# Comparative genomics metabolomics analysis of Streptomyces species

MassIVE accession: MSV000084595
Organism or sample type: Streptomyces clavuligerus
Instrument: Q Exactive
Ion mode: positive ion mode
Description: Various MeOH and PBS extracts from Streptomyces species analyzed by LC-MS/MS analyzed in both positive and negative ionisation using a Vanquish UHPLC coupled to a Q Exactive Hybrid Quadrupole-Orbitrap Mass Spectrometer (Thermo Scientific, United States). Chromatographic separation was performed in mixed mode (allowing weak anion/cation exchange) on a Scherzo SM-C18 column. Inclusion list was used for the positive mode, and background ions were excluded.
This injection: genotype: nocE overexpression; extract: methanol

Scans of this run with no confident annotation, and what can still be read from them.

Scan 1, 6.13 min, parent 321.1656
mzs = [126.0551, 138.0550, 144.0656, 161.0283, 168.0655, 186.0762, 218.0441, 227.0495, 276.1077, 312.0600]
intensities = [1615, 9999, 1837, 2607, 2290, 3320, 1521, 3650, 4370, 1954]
assignment = ["C6H8NO2+", "C7H8NO2+", "C6H10NO3+", "", "C8H10NO3+", "C8H12NO4+", "", "", "C11H18NO7+", ""]
-> Tentative composition C13H25N2O7+. Estimated probability 0.78.

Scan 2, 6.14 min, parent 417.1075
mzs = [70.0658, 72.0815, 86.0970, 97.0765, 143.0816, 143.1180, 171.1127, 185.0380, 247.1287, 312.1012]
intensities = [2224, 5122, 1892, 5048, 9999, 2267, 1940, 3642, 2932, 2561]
assignment = ["C4H8N+", "C4H10N+", "C5H12N+", "C5H9N2+", "C6H11N2O2+", "C7H15N2O+", "C8H15N2O2+", "", "", "C13H18N3O4S+"]
-> Tentatively O-Carbamoyl-deacetylcephalosporin C, NC(=O)OCC1=C(C(=O)O)N2C(=O)C(NC(=O)CCCC(N)C(=O)O)C2SC1 or a related isomer (C15H20N4O8S, [M+H]+). Likely class: Lactams. Estimated probability 0.52.
Possible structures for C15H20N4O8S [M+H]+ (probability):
- O-Carbamoyl-deacetylcephalosporin C, NC(=O)OCC1=C(C(=O)O)N2C(=O)C(NC(=O)CCCC(N)C(=O)O)C2SC1 (0.42)
- other (0.58)

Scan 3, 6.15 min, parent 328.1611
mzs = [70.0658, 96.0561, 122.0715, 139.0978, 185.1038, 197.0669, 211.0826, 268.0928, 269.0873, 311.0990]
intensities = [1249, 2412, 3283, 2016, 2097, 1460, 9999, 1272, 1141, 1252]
assignment = ["C4H8N+", "C4H6N3+", "C6H8N3+", "C6H11N4+", "C7H13N4O2+", "C7H9N4O3+", "C8H11N4O3+", "C11H14N3O5+", "", ""]
-> Ion C13H22N5O5+, likely [M+H]+ of C13H21N5O5; structure open. Estimated probability 0.73.
Possible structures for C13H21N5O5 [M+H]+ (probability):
- CC(C)C(NC(=O)NC(CCc1cnc(N)[nH]1)C(=O)O)C(=O)O (in silico) (0.16)
- other (0.84)

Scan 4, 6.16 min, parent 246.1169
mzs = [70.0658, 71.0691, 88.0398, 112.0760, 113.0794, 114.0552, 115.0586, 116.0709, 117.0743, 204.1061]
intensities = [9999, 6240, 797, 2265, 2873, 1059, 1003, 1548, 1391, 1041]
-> The ion is C10H17N2O5+. The selected precursor is its M+1 isotope peak. Estimated probability 0.98.

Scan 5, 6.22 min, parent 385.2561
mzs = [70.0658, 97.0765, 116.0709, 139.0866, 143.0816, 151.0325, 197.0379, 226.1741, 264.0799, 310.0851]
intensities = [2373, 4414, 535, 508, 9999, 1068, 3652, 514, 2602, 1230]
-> Small ions: 143.0816 C6H11N2O2+, 139.0866 C7H11N2O+, 116.0709 C5H10NO2+, 97.0765 C5H9N2+.

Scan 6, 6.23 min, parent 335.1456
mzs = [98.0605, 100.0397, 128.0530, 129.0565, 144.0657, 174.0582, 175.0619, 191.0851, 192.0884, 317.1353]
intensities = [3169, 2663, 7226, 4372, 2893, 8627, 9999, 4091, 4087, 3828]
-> Candidate ion formulas, none certain: C14H27N2O3S2+ (score 0.82, explains 73%). If right, neutral C14H26N2O3S2, [M+H]+. If C14H27N2O3S2+: fragment formulas: 317.1353 C14H25N2O2S2+, 192.0884 C8H18NS2+, 191.0851 C7H15N2O2S+, 175.0619 C8H15S2+, 174.0582 C7H12NO2S+, 144.0657 C6H10NO3+, 128.0530 C6H10NS+, 100.0397 C4H6NO2+, 98.0605 C5H8NO+. Neutral losses: H2O to 317.1353.

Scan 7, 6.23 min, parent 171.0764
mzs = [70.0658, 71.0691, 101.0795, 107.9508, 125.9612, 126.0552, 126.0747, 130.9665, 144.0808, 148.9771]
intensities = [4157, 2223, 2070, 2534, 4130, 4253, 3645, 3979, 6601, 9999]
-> Ion C7H11N2O3+, likely [M+H]+ of C7H10N2O3; structure open. Some main peaks are unassigned, so the spectrum may be mixed.

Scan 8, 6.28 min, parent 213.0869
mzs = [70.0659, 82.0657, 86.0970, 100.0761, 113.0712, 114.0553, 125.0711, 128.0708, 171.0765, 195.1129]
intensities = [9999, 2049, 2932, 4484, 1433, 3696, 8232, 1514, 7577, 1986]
assignment = ["C4H8N+", "C5H8N+", "", "C5H10NO+", "C5H9N2O+", "C5H8NO2+", "C6H9N2O+", "C6H10NO2+", "C7H11N2O3+", ""]
-> Ion C9H13N2O4+, likely [M+H]+ of C9H12N2O4; structure open. Likely class: Carboxylic acids and derivatives. Estimated probability 0.75.

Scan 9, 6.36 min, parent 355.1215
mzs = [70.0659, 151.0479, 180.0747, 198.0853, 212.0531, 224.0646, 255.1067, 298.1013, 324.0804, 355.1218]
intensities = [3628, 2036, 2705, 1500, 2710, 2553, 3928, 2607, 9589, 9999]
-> Neutral losses: CH5N to 324.0804.

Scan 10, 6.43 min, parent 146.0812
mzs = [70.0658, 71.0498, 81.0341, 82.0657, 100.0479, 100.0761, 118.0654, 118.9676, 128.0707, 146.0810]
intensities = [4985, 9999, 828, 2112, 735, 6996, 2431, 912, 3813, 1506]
assignment = ["C4H8N+", "C4H7O+", "C5H5O+", "C5H8N+", "", "C5H10NO+", "", "", "C6H10NO2+", "C6H12NO3+ precursor"]
-> Ion C6H12NO3+, likely [M+H]+ of C6H11NO3; structure open. Estimated probability 0.81.

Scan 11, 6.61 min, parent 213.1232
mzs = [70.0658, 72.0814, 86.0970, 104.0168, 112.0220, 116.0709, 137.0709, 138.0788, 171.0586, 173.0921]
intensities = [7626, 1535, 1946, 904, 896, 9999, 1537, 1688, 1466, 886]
assignment = ["C4H8N+", "C4H10N+", "C5H12N+", "", "", "C5H10NO2+", "C7H9N2O+", "C7H10N2O+•", "", "C7H13N2O3+"]
-> Tentatively Pro-Pro, O=C(O)C1CCCN1C(=O)C1CCCN1 or a related isomer (C10H16N2O3, [M+H]+). Likely class: Carboxylic acids and derivatives. Estimated probability 0.65.
Possible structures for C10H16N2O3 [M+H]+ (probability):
- Pro-Pro, O=C(O)C1CCCN1C(=O)C1CCCN1 (0.65)
- other (0.35)

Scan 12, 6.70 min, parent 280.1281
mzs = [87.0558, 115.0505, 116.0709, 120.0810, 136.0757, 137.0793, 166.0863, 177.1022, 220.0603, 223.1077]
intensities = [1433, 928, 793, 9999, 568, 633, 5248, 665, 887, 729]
assignment = ["C3H7N2O+", "C4H7N2O2+", "C5H10NO2+", "C8H10N+", "C8H10NO+", "", "C9H12NO2+", "C10H13N2O+", "C11H10NO4+", "C11H15N2O3+"]
-> [M+H]+ of C13H17N3O4; probably Gly-Gly-Phe, NCC(=O)NCC(=O)NC(Cc1ccccc1)C(=O)O or a near isomer. Likely class: Carboxylic acids and derivatives. Estimated probability 0.73.
Possible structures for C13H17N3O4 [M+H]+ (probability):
- Gly-Gly-Phe, NCC(=O)NCC(=O)NC(Cc1ccccc1)C(=O)O (0.73)
- other (0.27)

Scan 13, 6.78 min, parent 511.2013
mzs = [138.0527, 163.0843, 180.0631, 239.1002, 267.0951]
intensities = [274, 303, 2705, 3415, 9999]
assignment = ["", "", "C7H11NNaO3+", "C9H16N2NaO4+", "C10H16N2NaO5+"]
-> Tentative composition C20H32N4NaO10+. Estimated probability 0.56.

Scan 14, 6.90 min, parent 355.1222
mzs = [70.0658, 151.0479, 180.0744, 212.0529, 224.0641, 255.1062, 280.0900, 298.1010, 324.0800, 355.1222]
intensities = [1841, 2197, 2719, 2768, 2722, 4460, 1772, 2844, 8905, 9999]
assignment = ["C4H8N+", "C5H8N2NaO2+", "C6H11N3NaO2+", "C7H11NNaO5+", "C7H11N3NaO4+", "C8H16N4NaO4+", "C10H15N3NaO5+", "C10H17N3NaO6+", "C11H15N3NaO7+", "C12H20N4NaO7+ precursor"]
-> Ion C12H20N4NaO7+, likely [M+Na]+ of C12H20N4O7; structure open. This ion alone may not settle the call. Estimated probability 0.86.

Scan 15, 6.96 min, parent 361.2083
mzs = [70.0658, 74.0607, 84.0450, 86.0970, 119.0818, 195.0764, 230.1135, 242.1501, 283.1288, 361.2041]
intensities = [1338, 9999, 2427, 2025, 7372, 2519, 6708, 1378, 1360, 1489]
assignment = ["C4H8N+", "C3H8NO+", "C4H6NO+", "C5H12N+", "C4H11N2O2+", "C9H11N2O3+", "C9H16N3O4+", "C11H20N3O3+", "C13H19N2O5+", ""]
-> Tentatively Thr-Gln-Ile, CCC(C)C(NC(=O)C(CCC(N)=O)NC(=O)C(N)C(C)O)C(=O)O or a related isomer (C15H28N4O6, [M+H]+). Estimated probability 0.51.
Possible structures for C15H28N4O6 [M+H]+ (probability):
- Thr-Gln-Leu, CC(C)CC(NC(=O)C(CCC(N)=O)NC(=O)C(N)C(C)O)C(=O)O (0.17)
- Thr-Gln-Ile, CCC(C)C(NC(=O)C(CCC(N)=O)NC(=O)C(N)C(C)O)C(=O)O (0.09)
- other (0.74)

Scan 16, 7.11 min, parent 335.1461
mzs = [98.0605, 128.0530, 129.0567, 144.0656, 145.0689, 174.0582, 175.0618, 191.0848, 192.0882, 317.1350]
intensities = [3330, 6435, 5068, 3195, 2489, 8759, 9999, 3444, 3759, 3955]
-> Candidate ion formulas, none certain: C14H27N2O3S2+ (score 0.47, explains 80%). Small ions: 144.0656 C6H10NO3+, 98.0605 C5H8NO+.

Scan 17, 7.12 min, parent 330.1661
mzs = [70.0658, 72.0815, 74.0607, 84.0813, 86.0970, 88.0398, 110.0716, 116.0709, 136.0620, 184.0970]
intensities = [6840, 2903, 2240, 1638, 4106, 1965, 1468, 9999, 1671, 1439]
assignment = ["C4H8N+", "C4H10N+", "C3H8NO+", "C5H10N+", "C5H12N+", "C3H6NO2+", "C5H8N3+", "C5H10NO2+", "", "C9H14NO3+"]
-> Tentative composition C14H24N3O6+. This ion alone may not settle the call. Estimated probability 0.73.

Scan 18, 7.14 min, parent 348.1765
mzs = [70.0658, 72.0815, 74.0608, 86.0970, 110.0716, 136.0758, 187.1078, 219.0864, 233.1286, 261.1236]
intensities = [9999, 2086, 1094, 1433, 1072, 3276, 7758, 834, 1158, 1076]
assignment = ["C4H8N+", "C4H10N+", "C3H8NO+", "C5H12N+", "C5H8N3+", "C8H10NO+", "C8H15N2O3+", "C9H15O6+", "C13H17N2O2+", ""]
-> Tentative composition C14H26N3O7+. Estimated probability 0.77.

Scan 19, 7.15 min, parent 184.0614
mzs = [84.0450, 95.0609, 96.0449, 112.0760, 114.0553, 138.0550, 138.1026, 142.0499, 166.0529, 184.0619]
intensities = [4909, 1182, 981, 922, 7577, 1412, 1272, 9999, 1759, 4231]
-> Small ions: 142.0499 C6H8NO3+, 138.0550 C7H8NO2+, 114.0553 C5H8NO2+, 112.0760 C6H10NO+, 96.0449 C5H6NO+, 84.0450 C4H6NO+. Commonly read as 84.0450 (glutamate or glutamine fragment), though other structures fit.

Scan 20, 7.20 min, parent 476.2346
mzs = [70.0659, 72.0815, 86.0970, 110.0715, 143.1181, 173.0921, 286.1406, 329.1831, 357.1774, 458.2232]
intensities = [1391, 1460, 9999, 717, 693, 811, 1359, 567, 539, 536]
assignment = ["C4H8N+", "C4H10N+", "C5H12N+", "C5H8N3+", "C7H15N2O+", "C7H13N2O3+", "C12H20N3O5+", "C14H25N4O5+", "C15H25N4O6+", ""]
-> Ion C19H34N5O9+, likely [M+H]+ of C19H33N5O9; structure open. This scan alone may not settle the call. Estimated probability 0.82.

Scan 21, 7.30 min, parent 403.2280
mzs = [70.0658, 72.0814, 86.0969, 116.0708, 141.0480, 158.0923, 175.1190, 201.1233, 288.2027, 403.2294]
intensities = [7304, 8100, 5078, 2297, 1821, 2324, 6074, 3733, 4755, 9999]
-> Small ions: 158.0923 C6H12N3O2+, 116.0708 C5H10NO2+, 86.0969 C5H12N+, 72.0814 C4H10N+, 70.0658 C4H8N+. Commonly read as 86.0969 (leucine or isoleucine immonium), 70.0658 (proline immonium), though other structures fit.

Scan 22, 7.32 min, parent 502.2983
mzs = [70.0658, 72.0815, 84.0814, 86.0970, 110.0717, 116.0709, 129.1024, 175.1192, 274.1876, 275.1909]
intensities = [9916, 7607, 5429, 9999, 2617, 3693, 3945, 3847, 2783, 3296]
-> Small ions: 129.1024 C6H13N2O+, 116.0709 C5H10NO2+, 110.0717 C5H8N3+, 86.0970 C5H12N+, 84.0814 C5H10N+, 72.0815 C4H10N+. Commonly read as 110.0717 (histidine immonium), 86.0970 (leucine or isoleucine immonium), 84.0814 (lysine or pipecolate immonium), though other structures fit.

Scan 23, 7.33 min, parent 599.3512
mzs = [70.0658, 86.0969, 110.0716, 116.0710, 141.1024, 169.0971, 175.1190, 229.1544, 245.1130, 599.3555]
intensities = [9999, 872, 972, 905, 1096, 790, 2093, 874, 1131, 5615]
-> Candidate ion formulas, none certain: C26H47N8O8+ (score 0.17, explains 100%). Small ions: 169.0971 C8H13N2O2+, 141.1024 C7H13N2O+, 116.0710 C5H10NO2+, 110.0716 C5H8N3+, 86.0969 C5H12N+, 70.0658 C4H8N+. Commonly read as 70.0658 (proline immonium), though other structures fit.

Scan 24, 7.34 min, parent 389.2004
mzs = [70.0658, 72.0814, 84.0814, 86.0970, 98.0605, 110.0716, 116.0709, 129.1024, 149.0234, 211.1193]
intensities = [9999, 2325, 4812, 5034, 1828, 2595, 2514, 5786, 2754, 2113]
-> Small ions: 129.1024 C6H13N2O+, 116.0709 C5H10NO2+, 110.0716 C5H8N3+, 98.0605 C5H8NO+, 86.0970 C5H12N+, 84.0814 C5H10N+, 72.0814 C4H10N+, 70.0658 C4H8N+. Commonly read as 110.0716 (histidine immonium), 86.0970 (leucine or isoleucine immonium), 84.0814 (lysine or pipecolate immonium), though other structures fit.

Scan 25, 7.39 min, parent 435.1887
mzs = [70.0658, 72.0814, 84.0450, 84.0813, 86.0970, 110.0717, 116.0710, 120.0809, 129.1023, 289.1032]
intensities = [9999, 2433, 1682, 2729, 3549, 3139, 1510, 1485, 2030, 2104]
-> Small ions: 129.1023 C6H13N2O+, 120.0809 C8H10N+, 116.0710 C5H10NO2+, 110.0717 C5H8N3+, 86.0970 C5H12N+, 84.0813 C5H10N+, 84.0450 C4H6NO+, 72.0814 C4H10N+. Commonly read as 110.0717 (histidine immonium), 86.0970 (leucine or isoleucine immonium), 84.0813 (lysine or pipecolate immonium), though other structures fit.

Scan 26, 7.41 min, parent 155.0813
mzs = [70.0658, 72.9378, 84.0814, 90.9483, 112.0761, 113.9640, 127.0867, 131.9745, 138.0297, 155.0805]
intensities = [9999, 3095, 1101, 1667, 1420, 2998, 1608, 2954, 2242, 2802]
assignment = ["C4H8N+", "", "C5H10N+", "", "C6H10NO+", "", "C6H11N2O+", "", "", "C7H11N2O2+ precursor"]
-> Ion C7H11N2O2+, likely [M+H]+ of C7H10N2O2; structure open. Estimated probability 0.77.
Possible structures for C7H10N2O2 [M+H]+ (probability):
- Cyclo-prolylglycine, O=C1NCC(=O)N2CCCC12 (0.17)
- 3-prop-2-enylpiperazine-2,5-dione, C=CCC1NC(=O)CNC1=O (0.05)
- other (0.78)

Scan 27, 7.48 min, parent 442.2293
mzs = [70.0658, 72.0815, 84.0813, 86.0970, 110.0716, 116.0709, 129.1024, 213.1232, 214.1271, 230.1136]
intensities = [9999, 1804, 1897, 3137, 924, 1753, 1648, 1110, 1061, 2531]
assignment = ["C4H8N+", "C4H10N+", "C5H10N+", "C5H12N+", "C5H8N3+", "C5H10NO2+", "C6H13N2O+", "C10H17N2O3+", "", "C9H16N3O4+"]
-> Tentative composition C19H32N5O7+. This ion alone may not settle the call. Estimated probability 0.50.

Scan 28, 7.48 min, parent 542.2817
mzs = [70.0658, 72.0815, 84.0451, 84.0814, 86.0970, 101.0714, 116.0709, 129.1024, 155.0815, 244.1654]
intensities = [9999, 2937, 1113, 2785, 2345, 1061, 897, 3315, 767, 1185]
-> Candidate ion formulas, none certain: C24H40N5O9+ (score 0.10, explains 97%). Small ions: 155.0815 C7H11N2O2+, 129.1024 C6H13N2O+, 116.0709 C5H10NO2+, 101.0714 C4H9N2O+, 86.0970 C5H12N+, 84.0814 C5H10N+, 84.0451 C4H6NO+, 72.0815 C4H10N+, 70.0658 C4H8N+. Commonly read as 86.0970 (leucine or isoleucine immonium), 84.0814 (lysine or pipecolate immonium), 70.0658 (proline immonium), though other structures fit.

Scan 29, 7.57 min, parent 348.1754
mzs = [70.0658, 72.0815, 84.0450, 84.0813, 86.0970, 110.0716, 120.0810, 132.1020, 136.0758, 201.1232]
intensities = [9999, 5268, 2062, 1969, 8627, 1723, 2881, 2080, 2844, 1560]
assignment = ["C4H8N+", "C4H10N+", "C4H6NO+", "C5H10N+", "C5H12N+", "C5H8N3+", "C8H10N+", "C6H14NO2+", "C8H10NO+", "C9H17N2O3+"]
-> Ion C14H26N3O7+, likely [M+H]+ of C14H25N3O7; structure open. Estimated probability 0.81.
Possible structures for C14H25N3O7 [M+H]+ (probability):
- Thr-Asp-Leu, CC(C)CC(NC(=O)C(CC(=O)O)NC(=O)C(N)C(C)O)C(=O)O (0.08)
- Thr-Asp-Ile, CCC(C)C(NC(=O)C(CC(=O)O)NC(=O)C(N)C(C)O)C(=O)O (0.05)
- Ser-Glu-Leu, CC(C)CC(NC(=O)C(CCC(=O)O)NC(=O)C(N)CO)C(=O)O (0.05)
- other (0.82)

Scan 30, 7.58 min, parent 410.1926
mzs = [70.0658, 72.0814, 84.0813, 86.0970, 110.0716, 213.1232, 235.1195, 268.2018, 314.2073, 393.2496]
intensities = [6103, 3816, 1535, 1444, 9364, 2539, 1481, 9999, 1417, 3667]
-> Candidate ion formulas, none certain: C19H28N3O7+ (score 0.10, explains 83%). Small ions: 110.0716 C5H8N3+, 86.0970 C5H12N+, 84.0813 C5H10N+, 72.0814 C4H10N+, 70.0658 C4H8N+. Commonly read as 110.0716 (histidine immonium), 84.0813 (lysine or pipecolate immonium), 70.0658 (proline immonium), though other structures fit.
